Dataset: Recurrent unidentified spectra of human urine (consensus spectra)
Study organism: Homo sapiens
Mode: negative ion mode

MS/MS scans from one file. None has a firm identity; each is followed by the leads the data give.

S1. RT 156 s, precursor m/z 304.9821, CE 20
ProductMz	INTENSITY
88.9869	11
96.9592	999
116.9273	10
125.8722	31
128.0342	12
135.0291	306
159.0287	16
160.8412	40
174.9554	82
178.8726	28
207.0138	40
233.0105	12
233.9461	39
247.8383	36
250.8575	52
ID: Likely inorganic or metal-containing ion.

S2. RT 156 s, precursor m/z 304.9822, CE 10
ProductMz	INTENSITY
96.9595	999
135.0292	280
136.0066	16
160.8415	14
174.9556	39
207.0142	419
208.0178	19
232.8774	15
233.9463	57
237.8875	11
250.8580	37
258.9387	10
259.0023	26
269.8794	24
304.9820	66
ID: Likely inorganic or metal-containing ion.

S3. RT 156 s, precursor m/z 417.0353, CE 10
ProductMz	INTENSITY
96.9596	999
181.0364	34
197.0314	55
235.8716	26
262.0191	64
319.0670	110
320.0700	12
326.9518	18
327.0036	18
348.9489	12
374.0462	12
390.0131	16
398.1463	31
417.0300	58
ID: Candidate ion formulas, none certain: C12H17O14S- 0.13.

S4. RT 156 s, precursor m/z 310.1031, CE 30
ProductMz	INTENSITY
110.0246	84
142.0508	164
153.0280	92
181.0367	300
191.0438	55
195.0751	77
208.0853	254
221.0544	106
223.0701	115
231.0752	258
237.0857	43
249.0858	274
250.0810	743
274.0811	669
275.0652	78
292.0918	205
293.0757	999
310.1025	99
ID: Neutral losses: NH3 to 293.0757, H2O to 292.0918, 2 H2O to 274.0811, C2H4O2 to 250.0810. Small ions: 142.0508 C6H8NO3-, 110.0246 C5H4NO2-.

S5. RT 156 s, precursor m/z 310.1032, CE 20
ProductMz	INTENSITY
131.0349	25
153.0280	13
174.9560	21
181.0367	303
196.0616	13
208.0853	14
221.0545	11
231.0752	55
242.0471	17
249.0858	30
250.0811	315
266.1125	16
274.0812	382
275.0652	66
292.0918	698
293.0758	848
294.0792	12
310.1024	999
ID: Neutral losses: NH3 to 293.0758, H2O to 292.0918, 2 H2O to 274.0812, C2H4O2 to 250.0811.

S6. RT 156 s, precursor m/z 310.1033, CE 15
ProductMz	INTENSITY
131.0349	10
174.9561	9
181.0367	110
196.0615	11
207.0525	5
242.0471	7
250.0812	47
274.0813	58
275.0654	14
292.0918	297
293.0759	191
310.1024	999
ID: Neutral losses: NH3 to 293.0759, H2O to 292.0918, 2 H2O to 274.0813, C2H4O2 to 250.0812. Candidate ion formulas, none certain: C13H16N3O6- 0.37.

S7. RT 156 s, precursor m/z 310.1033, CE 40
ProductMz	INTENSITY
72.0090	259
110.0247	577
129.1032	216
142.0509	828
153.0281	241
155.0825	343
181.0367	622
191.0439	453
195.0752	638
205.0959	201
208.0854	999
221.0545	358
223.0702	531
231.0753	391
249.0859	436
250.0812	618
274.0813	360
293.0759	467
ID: Neutral losses: NH3 to 293.0759, 2 H2O to 274.0813, C2H4O2 to 250.0812. Small ions: 142.0509 C6H8NO3-, 110.0247 C5H4NO2-, 72.0090 C2H2NO2-.

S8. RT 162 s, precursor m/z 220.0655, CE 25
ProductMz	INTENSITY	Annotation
76.0225	407	C2H6NS-
79.9571	33
80.9649	18
99.0450	999	C5H7O2-
104.9777	21
120.0123	32
139.0036	30
140.0172	30
140.0432	25
141.0192	324	C6H5O4- loss of C2H9NS
143.0349	171	C6H7O4- loss of C2H7NS
148.9547	269
153.0167	30
176.9410	43
190.0508	11
220.0616	19
ID: C8H14NO4S-; most likely C8H15NO4S as [M-H]-. No structure assigned.

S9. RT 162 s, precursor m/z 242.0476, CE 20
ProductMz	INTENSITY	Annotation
76.0225	999	C2H6NS-
99.0450	21
146.9611	25
162.0196	26
165.0168	14
174.9560	63
198.0571	121	C7H13NNaO2S- loss of CO2
225.1497	16
242.0470	726	precursor
ID: Ion formula probably C8H13NNaO4S-. This ion alone may not settle the call.

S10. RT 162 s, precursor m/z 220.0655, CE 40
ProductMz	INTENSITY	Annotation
76.0225	999	C2H6NS-
76.9699	139	CHO2S-
79.9572	74
80.9649	30
94.9805	57	CH3O3S-
95.0136	29
97.0293	41	C5H5O2-
99.0450	121	C5H7O2-
104.9646	25
104.9777	37
123.0086	55
124.0162	31
124.9938	38
125.0197	28
139.0034	30
141.0192	393	C6H5O4- loss of C2H9NS
148.9547	378
205.1233	36
ID: C8H14NO4S-; most likely C8H15NO4S as [M-H]-. No structure assigned. A better scan would help confirm this.

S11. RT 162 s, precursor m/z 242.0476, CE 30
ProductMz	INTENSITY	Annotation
76.0225	999	C2H6NS-
99.0450	15
141.9943	15
146.9611	39
162.0196	25
167.0172	12
198.0570	11
225.1497	12
242.0471	34	precursor
ID: Ion formula probably C8H13NNaO4S-. This ion alone may not settle the call.

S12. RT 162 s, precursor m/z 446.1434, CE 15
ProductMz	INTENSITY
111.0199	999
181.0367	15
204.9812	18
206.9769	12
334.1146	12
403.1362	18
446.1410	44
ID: Candidate ion formulas, none certain: C18H28N3O6S2- 0.15.

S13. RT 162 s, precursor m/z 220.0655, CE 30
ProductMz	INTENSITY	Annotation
76.0225	999	C2H6NS-
76.9697	37
79.9572	64
80.9649	36
99.0450	876	C5H7O2-
104.9777	43
118.9659	18
120.0121	38
123.0086	24
139.0036	65
140.0172	30
140.0432	46
141.0192	612	C6H5O4- loss of C2H9NS
143.0349	70	C6H7O4- loss of C2H7NS
148.9547	625
153.0167	33
176.9412	38
190.0508	24
ID: C8H14NO4S-; most likely C8H15NO4S as [M-H]-. No structure assigned. A better scan would help confirm this.

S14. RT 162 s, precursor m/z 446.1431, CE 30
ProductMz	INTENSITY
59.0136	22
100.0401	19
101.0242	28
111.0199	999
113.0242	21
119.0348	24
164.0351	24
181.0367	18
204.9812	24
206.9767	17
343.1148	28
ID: Candidate ion formulas, none certain: C18H28N3O6S2- 0.09.

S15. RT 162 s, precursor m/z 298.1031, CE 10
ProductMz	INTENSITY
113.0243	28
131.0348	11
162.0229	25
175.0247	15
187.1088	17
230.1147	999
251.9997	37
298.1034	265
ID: Candidate ion formulas, none certain: C12H16N3O6- 0.15.

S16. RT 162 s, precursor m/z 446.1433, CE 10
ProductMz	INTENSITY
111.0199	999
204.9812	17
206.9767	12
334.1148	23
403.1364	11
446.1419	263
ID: Candidate ion formulas, none certain: C18H28N3O6S2- 0.14.

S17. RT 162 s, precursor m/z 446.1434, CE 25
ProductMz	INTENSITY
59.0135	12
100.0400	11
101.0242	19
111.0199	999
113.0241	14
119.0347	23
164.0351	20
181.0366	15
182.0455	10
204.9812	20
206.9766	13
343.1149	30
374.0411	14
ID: Candidate ion formulas, none certain: C18H28N3O6S2- 0.12.

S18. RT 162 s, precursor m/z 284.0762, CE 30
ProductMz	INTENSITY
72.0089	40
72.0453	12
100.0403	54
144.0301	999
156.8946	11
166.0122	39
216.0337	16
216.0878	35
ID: Candidate ion formulas, none certain: C12H14NO7- 0.59. If right, neutral C12H15NO7, [M-H]-. Under C12H14NO7-: main product ions: 144.0301 C5H6NO4-, 100.0403 C4H6NO2-, 72.0089 C2H2NO2-.

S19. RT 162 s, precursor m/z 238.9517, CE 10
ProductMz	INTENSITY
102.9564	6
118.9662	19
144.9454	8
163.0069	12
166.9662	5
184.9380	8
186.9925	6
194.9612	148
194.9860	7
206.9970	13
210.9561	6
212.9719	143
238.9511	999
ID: Likely inorganic or metal-containing ion.

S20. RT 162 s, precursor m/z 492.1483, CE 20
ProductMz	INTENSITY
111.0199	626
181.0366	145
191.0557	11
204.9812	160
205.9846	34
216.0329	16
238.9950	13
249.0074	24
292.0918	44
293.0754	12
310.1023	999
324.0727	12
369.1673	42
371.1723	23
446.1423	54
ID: Candidate ion formulas, none certain: C19H30N3O8S2- 0.17.

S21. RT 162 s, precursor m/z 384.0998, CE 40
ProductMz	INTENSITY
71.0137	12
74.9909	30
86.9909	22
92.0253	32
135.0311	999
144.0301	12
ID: Tentatively NC(CCSCC1OC(n2cnc3c(O)ncnc32)C(O)C1O)C(=O)O (C14H19N5O6S, [M-H]-). Class: 5'-deoxyribonucleosides.
Ranked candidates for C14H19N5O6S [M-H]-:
- NC(CCSCC1OC(n2cnc3c(O)ncnc32)C(O)C1O)C(=O)O: 0.57
- something else: 0.43

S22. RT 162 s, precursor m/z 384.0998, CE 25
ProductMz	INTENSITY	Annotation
71.0137	28
74.9909	22
86.9909	23
113.0243	13
129.0015	17
131.0348	13
134.0281	14
135.0311	999
144.0302	13
176.0387	53	C6H10NO3S-
188.0387	54	C7H10NO3S-
230.1145	14
248.0601	62
384.0988	136	precursor
ID: Tentatively NC(CCSCC1OC(n2cnc3c(O)ncnc32)C(O)C1O)C(=O)O (C14H19N5O6S, [M-H]-). Class: 5'-deoxyribonucleosides.
Ranked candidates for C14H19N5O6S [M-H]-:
- NC(CCSCC1OC(n2cnc3c(O)ncnc32)C(O)C1O)C(=O)O: 0.55
- something else: 0.45

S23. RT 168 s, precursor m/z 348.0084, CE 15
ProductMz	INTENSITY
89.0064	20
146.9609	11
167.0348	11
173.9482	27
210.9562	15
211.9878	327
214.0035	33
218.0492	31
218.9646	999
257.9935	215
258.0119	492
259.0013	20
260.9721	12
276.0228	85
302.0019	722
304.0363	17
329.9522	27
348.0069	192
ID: Neutral losses: CH2O2 to 302.0019, C5H7NO3 to 218.9646.

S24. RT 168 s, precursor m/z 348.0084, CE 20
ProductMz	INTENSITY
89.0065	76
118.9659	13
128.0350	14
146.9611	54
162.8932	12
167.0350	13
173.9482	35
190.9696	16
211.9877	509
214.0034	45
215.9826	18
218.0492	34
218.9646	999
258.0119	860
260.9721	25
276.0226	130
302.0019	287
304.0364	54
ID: Neutral losses: CH2O2 to 302.0019, C5H7NO3 to 218.9646.

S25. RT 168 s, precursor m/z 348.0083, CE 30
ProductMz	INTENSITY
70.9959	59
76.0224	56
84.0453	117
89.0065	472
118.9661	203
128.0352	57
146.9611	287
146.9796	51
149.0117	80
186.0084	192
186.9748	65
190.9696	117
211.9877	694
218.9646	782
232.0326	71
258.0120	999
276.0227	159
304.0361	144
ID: Neutral losses: C5H7NO3 to 218.9646. Small ions: 128.0352 C5H6NO3-, 84.0453 C4H6NO-.
